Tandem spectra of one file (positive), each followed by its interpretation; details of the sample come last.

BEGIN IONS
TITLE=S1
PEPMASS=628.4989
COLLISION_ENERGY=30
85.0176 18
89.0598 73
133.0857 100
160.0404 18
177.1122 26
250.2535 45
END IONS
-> Tentatively CCCCCCCCCCCCCCOCCOCCOCCOCCOCCOCCOCCOCCOCCO or a related isomer (C32H66O10, [M+NH4]+). Class: Organooxygen compounds. Observed at 19.5 min.
Chance of each structure for C32H66O10 [M+NH4]+: CCCCCCCCCCCCCCOCCOCCOCCOCCOCCOCCOCCOCCOCCO 0.62; something else 0.38
Annotated peaks: 89.0598 C4H9O2+; 133.0857 C6H13O3+; 177.1122 C8H17O4+

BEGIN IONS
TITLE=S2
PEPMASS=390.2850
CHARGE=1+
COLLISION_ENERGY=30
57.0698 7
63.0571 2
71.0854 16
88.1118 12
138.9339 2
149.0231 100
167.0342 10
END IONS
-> Tentative composition C20H40NO6+. This ion alone may not settle the call. The spectrum may be mixed. Observed at 19.6 min.
Annotated peaks: 57.0698 C4H9+; 71.0854 C5H11+; 88.1118 C5H14N+; 149.0231 C8H5O3+; 167.0342 C8H7O4+

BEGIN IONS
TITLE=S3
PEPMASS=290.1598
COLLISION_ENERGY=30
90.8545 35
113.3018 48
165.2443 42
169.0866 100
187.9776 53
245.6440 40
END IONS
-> Tentative composition C13H24NO6+. A better scan would help confirm this. Much of the strong signal is not assigned to this ion. The spectrum may be mixed. Observed at 19.6 min.

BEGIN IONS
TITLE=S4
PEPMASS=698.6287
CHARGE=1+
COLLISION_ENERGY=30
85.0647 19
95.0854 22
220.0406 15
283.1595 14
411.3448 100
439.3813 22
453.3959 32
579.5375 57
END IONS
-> Ion formula C42H84NO6+; adduct and structure open. Observed at 19.6 min.

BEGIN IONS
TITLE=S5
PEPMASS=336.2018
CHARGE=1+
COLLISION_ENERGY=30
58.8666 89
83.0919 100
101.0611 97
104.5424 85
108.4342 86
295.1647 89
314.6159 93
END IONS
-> Tentative composition C15H30NO7+. This ion alone may not settle the call. Much of the strong signal is not assigned to this ion. Observed at 19.6 min.

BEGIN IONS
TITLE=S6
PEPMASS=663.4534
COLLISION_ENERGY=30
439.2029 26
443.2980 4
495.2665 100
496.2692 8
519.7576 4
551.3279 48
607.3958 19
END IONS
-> Likely Tris(2,4-di-tert-butylphenyl)phosphate, CC(C)(C)c1ccc(OP(=O)(Oc2ccc(C(C)(C)C)cc2C(C)(C)C)Oc2ccc(C(C)(C)C)cc2C(C)(C)C)c(C(C)(C)C)c1 (C42H63O4P, [M+H]+). Observed at 19.6 min.

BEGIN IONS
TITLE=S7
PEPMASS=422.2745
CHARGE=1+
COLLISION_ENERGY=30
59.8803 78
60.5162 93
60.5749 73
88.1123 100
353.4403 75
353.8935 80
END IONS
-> Tentative composition C20H40NO8+. This ion alone may not settle the call. Much of the strong signal is not assigned to this ion. Observed at 19.5 min.

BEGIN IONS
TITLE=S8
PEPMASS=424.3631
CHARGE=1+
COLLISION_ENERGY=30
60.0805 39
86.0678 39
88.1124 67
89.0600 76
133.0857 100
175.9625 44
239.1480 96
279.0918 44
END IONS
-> Tentative composition C22H50NO6+. The spectrum may be mixed. Observed at 19.6 min.
Annotated peaks: 239.1480 C10H23O6+

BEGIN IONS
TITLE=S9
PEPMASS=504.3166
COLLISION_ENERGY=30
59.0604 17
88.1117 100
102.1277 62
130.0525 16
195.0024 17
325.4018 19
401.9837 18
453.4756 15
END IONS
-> By mass alone: 102.1277 C6H16N+, 88.1117 C5H14N+, 59.0604 C2H7N2+. The spectrum may be mixed. Observed at 19.5 min.

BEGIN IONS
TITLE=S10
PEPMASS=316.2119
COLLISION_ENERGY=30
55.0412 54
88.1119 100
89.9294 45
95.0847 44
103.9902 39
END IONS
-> Tentative composition C16H30NO5+. A better scan would help confirm this. Observed at 19.6 min.
Chance of each structure for C16H26O5 [M+NH4]+: Artemether, COC1OC2OC3(C)CCC4C(C)CCC(C1C)C24OO3 0.27; something else 0.73
Annotated peaks: 88.1119 C5H14N+; 95.0847 C7H11+

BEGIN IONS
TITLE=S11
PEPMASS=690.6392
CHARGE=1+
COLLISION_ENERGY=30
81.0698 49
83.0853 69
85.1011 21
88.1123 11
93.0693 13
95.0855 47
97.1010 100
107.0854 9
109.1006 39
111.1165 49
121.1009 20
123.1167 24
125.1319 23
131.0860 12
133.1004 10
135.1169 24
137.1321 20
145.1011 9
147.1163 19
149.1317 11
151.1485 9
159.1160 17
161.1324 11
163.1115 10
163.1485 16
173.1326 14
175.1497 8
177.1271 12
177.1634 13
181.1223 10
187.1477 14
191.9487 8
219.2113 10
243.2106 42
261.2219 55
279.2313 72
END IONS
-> Ion C44H84NO4+, likely [M+NH4]+ of C44H80O4; structure open. Observed at 19.6 min.
Annotated peaks: 81.0698 C6H9+; 83.0853 C6H11+; 85.1011 C6H13+; 93.0693 C7H9+; 95.0855 C7H11+; 97.1010 C7H13+; 107.0854 C8H11+; 109.1006 C8H13+; 111.1165 C8H15+; 121.1009 C9H13+; 123.1167 C9H15+; 125.1319 C9H17+; 131.0860 C10H11+; 133.1004 C10H13+; 135.1169 C10H15+; 137.1321 C10H17+; 145.1011 C11H13+; 147.1163 C11H15+; 149.1317 C11H17+; 151.1485 C11H19+; 159.1160 C12H15+; 161.1324 C12H17+; 163.1115 C11H15O+; 163.1485 C12H19+; 173.1326 C13H17+; 177.1271 C12H17O+; 177.1634 C13H21+; 181.1223 C11H17O2+; 187.1477 C14H19+; 219.2113 C16H27+; 243.2106 C18H27+; 279.2313 C18H31O2+

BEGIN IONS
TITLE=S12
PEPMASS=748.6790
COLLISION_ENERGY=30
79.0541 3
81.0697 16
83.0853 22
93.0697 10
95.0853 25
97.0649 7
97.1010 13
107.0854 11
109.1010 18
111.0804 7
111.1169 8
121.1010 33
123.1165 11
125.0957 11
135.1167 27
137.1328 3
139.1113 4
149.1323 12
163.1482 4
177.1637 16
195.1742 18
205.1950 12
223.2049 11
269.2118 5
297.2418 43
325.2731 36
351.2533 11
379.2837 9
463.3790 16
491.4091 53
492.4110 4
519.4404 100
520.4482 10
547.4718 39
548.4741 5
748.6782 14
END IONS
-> Tentative composition C45H91NNaO5+. This ion alone may not settle the call. The spectrum may be mixed. Observed at 19.6 min.
Annotated peaks: 81.0697 C6H9+; 83.0853 C6H11+; 93.0697 C7H9+; 95.0853 C7H11+; 97.0649 C6H9O+; 97.1010 C7H13+; 107.0854 C8H11+; 109.1010 C8H13+; 111.0804 C7H11O+; 111.1169 C8H15+; 121.1010 C9H13+; 123.1165 C9H15+; 125.0957 C8H13O+; 135.1167 C10H15+; 149.1323 C11H17+; 177.1637 C13H21+; 195.1742 C13H23O+; 205.1950 C15H25+; 223.2049 C15H27O+; 297.2418 C18H33O3+; 325.2731 C20H37O3+; 748.6782 precursor

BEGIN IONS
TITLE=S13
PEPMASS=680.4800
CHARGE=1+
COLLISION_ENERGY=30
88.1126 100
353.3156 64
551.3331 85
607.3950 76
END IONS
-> Ion formula C42H67NO4P+; adduct and structure open. This ion alone may not settle the call. Observed at 19.6 min.

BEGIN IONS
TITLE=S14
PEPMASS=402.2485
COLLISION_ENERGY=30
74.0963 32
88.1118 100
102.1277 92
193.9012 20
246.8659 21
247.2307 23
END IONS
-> Tentative composition C20H36NO7+. This ion alone may not settle the call. The spectrum may be mixed. Observed at 19.5 min.
Annotated peaks: 74.0963 C4H12N+; 88.1118 C5H14N+; 102.1277 C6H16N+

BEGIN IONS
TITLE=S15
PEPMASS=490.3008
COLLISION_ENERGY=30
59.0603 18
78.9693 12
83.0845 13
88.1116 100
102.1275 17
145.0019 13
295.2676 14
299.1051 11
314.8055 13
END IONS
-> By mass alone: 102.1275 C6H16N+, 88.1116 C5H14N+, 59.0603 C2H7N2+. The spectrum may be mixed. Observed at 19.5 min.

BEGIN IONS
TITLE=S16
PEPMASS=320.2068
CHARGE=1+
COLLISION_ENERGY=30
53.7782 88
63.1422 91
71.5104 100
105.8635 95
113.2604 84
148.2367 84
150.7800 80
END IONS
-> Tentative composition C15H30NO6+. This ion alone may not settle the call. Much of the strong signal is not assigned to this ion. Observed at 19.6 min.

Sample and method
Sample origin: Caenorhabditis elegans
Acquired on: Thermo Orbitrap ID-X Tribrid
Medium: NGM plates with OP50, 51 mM NaCl
Genotype: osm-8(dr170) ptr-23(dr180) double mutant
Time: day 1 adult
Method: positive mode lipidomics, C18
Material: whole worms (day 1 adults)
This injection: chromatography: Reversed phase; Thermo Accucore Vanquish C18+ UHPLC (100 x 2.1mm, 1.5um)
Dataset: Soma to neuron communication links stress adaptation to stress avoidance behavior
